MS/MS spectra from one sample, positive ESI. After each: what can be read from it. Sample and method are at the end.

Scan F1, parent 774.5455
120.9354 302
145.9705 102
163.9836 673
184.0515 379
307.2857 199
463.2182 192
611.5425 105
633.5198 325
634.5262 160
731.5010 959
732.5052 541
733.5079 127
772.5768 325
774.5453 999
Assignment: A weak lead: PE O-38:5, C43H78NO7P, [M+Na]+. Another ion of the same compound would help confirm this. Retention time: 12.2 min.
Assigned peaks: 774.5453 C43H78NNaO7P+ precursor; 732.5052 C41H74NaO7P+•; 731.5010 C41H73NaO7P+ (loss of C2H5N); 633.5198 C41H70NaO3+ (loss of C2H8NO4P)

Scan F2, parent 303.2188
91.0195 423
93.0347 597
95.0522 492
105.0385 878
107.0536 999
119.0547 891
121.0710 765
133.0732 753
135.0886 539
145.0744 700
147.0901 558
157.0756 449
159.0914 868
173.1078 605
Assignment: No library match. Formula: undetermined. Low-mass fragments fit 173.1078 C11H13N2+, 159.0914 C10H11N2+, 157.0756 C10H9N2+. Retention time: 12.4 min.

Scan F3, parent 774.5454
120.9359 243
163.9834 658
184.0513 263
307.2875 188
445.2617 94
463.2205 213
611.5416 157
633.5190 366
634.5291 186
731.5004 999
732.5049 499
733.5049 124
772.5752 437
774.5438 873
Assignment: A weak lead: PE O-38:5, C43H78NO7P, [M+Na]+. Another ion of the same compound would help confirm this. Retention time: 12.1 min.
Assigned peaks: 774.5438 C43H78NNaO7P+ precursor; 731.5004 C41H73NaO7P+ (loss of C2H5N); 634.5291 C37H74NNaO3P+ (loss of C6H4O4); 611.5416 C41H71O3+ (loss of C2H7NNaO4P); 463.2205 C23H37NaO6P+

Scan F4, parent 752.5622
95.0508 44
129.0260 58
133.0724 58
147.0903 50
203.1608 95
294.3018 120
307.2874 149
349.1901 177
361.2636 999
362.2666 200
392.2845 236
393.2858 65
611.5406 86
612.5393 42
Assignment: The ion is C43H79NO7P+. A better scan would help confirm this. Retention time: 12.1 min.

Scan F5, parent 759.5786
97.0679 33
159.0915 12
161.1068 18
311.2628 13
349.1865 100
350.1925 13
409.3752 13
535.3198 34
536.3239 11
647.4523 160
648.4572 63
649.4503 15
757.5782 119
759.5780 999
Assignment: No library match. Formula: undetermined. Low-mass fragments fit 161.1068 C10H13N2+, 159.0915 C10H11N2+. Retention time: 12.0 min.

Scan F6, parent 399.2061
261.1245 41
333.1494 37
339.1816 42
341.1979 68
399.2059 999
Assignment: Ion formula probably C21H29FN2NaO3+. A better scan would help confirm this. Retention time: 11.5 min.
Chance of each structure for C21H29FN2O3 [M+Na]+: 5F-MDMB-PICA, COC(=O)C(NC(=O)c1cn(CCCCCF)c2ccccc12)C(C)(C)C (0.33); not listed (0.67)
Assigned peaks: 399.2059 C21H29FN2NaO3+ precursor; 341.1979 C21H27NO3+•; 339.1816 C19H26NNaO3+•; 261.1245 C17H18NaO+ (loss of C4H11FN2O2)

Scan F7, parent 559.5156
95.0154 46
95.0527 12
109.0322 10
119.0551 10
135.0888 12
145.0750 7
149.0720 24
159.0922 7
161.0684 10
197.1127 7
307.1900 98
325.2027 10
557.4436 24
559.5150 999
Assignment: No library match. Formula: undetermined. Low-mass fragments fit 159.0922 C10H11N2+. Retention time: 11.2 min.

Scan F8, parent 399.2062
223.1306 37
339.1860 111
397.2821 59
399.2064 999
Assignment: Ion formula probably C21H29FN2NaO3+. A better scan would help confirm this. Retention time: 11.5 min.
Chance of each structure for C21H29FN2O3 [M+Na]+: 5F-MDMB-PICA, COC(=O)C(NC(=O)c1cn(CCCCCF)c2ccccc12)C(C)(C)C (0.33); not listed (0.67)
Assigned peaks: 399.2064 C21H29FN2NaO3+ precursor; 339.1860 C21H24FN2O+ (loss of H5NaO2); 223.1306 C11H20NaO3+ (loss of C10H9FN2)

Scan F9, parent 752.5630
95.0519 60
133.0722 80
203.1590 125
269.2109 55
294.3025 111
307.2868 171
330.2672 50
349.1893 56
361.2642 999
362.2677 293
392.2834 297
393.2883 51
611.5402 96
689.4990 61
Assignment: A weak lead: PE O-38:5, C43H78NO7P, [M+H]+. A better scan would help confirm this. Retention time: 12.2 min.
Assigned peaks: 611.5402 C41H71O3+ (loss of C2H8NO4P); 269.2109 C16H29O3+

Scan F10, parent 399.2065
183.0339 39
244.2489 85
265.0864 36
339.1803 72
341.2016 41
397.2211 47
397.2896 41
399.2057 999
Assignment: Ion formula probably C21H29FN2NaO3+. A better scan would help confirm this. Retention time: 11.4 min.

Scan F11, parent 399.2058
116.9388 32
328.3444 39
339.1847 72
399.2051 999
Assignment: [M+Na]+ of C21H29FN2O3; best candidate, uncertain: 5F-MDMB-PICA, COC(=O)C(NC(=O)c1cn(CCCCCF)c2ccccc12)C(C)(C)C. Retention time: 11.4 min.
Chance of each structure for C21H29FN2O3 [M+Na]+: 5F-MDMB-PICA, COC(=O)C(NC(=O)c1cn(CCCCCF)c2ccccc12)C(C)(C)C (0.53); not listed (0.47)
Assigned peaks: 399.2051 C21H29FN2NaO3+ precursor; 339.1847 C19H25FN2NaO+ (loss of C2H4O2)

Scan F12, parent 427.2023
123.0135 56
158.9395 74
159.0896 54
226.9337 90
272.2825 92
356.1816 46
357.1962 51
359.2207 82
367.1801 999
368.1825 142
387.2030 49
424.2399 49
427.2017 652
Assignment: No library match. Candidate ion formulas, none certain: C18H37O7P2+ (score 0.08, explains 44%). Neutral losses: C2H4O2 to 367.1801. Retention time: 11.5 min.

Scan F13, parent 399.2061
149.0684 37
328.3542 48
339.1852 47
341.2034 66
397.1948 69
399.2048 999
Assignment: Ion formula probably C21H29FN2NaO3+. A better scan would help confirm this. Retention time: 11.5 min.
Chance of each structure for C21H29FN2O3 [M+Na]+: 5F-MDMB-PICA, COC(=O)C(NC(=O)c1cn(CCCCCF)c2ccccc12)C(C)(C)C (0.33); not listed (0.67)
Assigned peaks: 399.2048 C21H29FN2NaO3+ precursor; 341.2034 C21H26FN2O+ (loss of H3NaO2); 339.1852 C19H25FN2NaO+ (loss of C2H4O2); 149.0684 C6H10N2NaO+

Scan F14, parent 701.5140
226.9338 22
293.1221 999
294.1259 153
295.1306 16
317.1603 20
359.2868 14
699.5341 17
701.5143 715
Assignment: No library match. Candidate ion formulas, none certain: C39H74O8P+ (score 0.50, explains 86%). Retention time: 12.1 min.

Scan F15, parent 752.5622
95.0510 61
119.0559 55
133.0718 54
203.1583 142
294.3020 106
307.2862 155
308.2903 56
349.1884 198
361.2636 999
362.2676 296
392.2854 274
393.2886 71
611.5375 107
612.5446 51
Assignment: The ion is C43H79NO7P+. A better scan would help confirm this. Retention time: 12.2 min.

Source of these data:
Source: Sarcophyton glaucum
Instrument: maXis
Study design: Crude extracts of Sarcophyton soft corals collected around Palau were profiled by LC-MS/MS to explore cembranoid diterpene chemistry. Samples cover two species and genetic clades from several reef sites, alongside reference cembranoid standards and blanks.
Setting: Peleliu
Material: soft coral crude extract
Latitude and longitude as deposited: 6.98 N, 134.22 E
Strain: S. glaucum clade F
Extract: dichloromethane-methanol (1:1)
Method: C18 reverse phase, ESI positive, maXis
Dataset: Sarcophyton coral samples from Palau
MassIVE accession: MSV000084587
